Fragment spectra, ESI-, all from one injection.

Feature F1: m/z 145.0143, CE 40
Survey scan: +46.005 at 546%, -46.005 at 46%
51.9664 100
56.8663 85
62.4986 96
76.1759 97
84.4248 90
Composition C5H5O5-; not identified further. A better scan would help confirm this. Some main peaks are unassigned, so the spectrum may be mixed. Observed at 8.3 min.

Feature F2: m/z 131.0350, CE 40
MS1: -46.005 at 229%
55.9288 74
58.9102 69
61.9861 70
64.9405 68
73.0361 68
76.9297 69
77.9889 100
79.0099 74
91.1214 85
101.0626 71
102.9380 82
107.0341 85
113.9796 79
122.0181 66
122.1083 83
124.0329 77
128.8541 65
Tentative composition C5H7O4-. Some main peaks are unassigned, so the spectrum may be mixed. Observed at 8.3 min.

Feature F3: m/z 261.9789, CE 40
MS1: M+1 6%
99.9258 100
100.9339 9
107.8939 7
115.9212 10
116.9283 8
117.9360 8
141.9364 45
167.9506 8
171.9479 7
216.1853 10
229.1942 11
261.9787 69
Reads as inorganic or metal-containing ion. Observed at 8.3 min.

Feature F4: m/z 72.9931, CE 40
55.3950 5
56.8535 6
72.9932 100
Tentative composition C2HO3-. Possibly formed in the source. The spectrum may be mixed. Observed at 8.3 min.

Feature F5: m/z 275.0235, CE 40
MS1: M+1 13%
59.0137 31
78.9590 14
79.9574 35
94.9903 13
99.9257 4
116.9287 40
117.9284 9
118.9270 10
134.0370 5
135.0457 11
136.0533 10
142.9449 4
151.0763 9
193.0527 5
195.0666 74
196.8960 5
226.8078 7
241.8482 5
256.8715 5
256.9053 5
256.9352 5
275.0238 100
[M-H]- of C10H12O7S; probably Dihydro-ferulic acid sulfate, COc1cc(CCC(=O)O)ccc1OS(=O)(=O)O or a near isomer. Likely class: Phenylpropanoic acids. Observed at 8.3 min.
Possible structures for C10H12O7S [M-H]- (probability): Dihydro-ferulic acid sulfate, COc1cc(CCC(=O)O)ccc1OS(=O)(=O)O 0.11; COc1ccc(CCC(=O)O)cc1OS(=O)(=O)O 0.06; not listed 0.83
Peak assignments: 59.0137 C2H3O2-; 135.0457 C8H7O2-; 136.0533 C8H8O2-•; 151.0763 C9H11O2-; 195.0666 C10H11O4-; 275.0238 precursor

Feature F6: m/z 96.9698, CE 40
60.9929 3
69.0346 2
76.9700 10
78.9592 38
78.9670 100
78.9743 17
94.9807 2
Reads as inorganic or metal-containing ion. Observed at 8.3 min.

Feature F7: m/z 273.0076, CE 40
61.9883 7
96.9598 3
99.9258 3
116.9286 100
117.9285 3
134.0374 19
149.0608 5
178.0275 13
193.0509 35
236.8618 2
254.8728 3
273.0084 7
Ion C10H9O7S-, likely [M-H]- of C10H10O7S; structure open. The spectrum may be mixed. Observed at 8.3 min.

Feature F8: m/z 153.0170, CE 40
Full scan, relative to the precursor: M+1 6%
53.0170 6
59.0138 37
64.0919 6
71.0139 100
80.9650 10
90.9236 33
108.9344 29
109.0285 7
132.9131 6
Ion C5H6NaO4-, likely [M+Na-2H]- of C5H8O4; structure open. This ion alone may not settle the call. Observed at 8.4 min.
Peak assignments: 59.0138 C2H3O2-; 71.0139 C3H3O2-

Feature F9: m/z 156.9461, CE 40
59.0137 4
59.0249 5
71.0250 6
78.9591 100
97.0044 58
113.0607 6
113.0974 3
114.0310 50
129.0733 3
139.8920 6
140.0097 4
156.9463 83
Composition CH3O5P2-; not identified further. This ion alone may not settle the call. The spectrum may be mixed. Observed at 8.4 min.

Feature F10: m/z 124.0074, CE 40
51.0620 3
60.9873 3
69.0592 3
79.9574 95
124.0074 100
[M-H]- of C2H7NO3S; best candidate, uncertain: Taurine, NCCS(=O)(=O)O. Observed at 8.4 min.
Possible structures for C2H7NO3S [M-H]- (probability): Taurine, NCCS(=O)(=O)O 0.54; dimethylsulfamic acid, CN(C)S(=O)(=O)O 0.04; not listed 0.42

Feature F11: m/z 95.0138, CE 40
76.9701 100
Tentative composition C5H3O2-. This ion alone may not settle the call. Some main peaks are unassigned, so the spectrum may be mixed. The spectrum may be mixed. Observed at 8.4 min.

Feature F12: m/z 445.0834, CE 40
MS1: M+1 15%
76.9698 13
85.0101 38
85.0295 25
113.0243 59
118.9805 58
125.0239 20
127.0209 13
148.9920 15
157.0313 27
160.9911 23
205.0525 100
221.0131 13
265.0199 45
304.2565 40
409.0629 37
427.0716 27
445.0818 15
Neutral losses: H2O to 427.0716, 2 H2O to 409.0629, C6H12O6 to 265.0199. No confident formula. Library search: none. Observed at 8.4 min.

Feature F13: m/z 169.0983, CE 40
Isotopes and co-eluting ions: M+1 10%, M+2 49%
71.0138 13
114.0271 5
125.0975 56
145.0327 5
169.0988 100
Composition C8H13N2O2-; not identified further. Observed at 8.4 min.

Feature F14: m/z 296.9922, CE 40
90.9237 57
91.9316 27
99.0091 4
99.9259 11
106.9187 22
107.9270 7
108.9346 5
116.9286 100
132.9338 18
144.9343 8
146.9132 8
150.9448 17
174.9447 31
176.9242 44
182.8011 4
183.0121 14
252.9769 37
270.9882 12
Reads as inorganic or metal-containing ion. The spectrum may be mixed. Observed at 8.4 min.

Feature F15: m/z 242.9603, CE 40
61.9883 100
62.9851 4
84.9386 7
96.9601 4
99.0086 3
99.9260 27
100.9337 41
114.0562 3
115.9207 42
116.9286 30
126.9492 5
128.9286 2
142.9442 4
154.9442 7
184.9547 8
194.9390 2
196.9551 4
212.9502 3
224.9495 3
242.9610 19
Reads as inorganic or metal-containing ion. The spectrum may be mixed. Observed at 8.4 min.

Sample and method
MS platform: Thermo Q Exactive HF-X Orbitrap
Run type: pooled QC
Method: negative ion data-dependent MS/MS
Sample: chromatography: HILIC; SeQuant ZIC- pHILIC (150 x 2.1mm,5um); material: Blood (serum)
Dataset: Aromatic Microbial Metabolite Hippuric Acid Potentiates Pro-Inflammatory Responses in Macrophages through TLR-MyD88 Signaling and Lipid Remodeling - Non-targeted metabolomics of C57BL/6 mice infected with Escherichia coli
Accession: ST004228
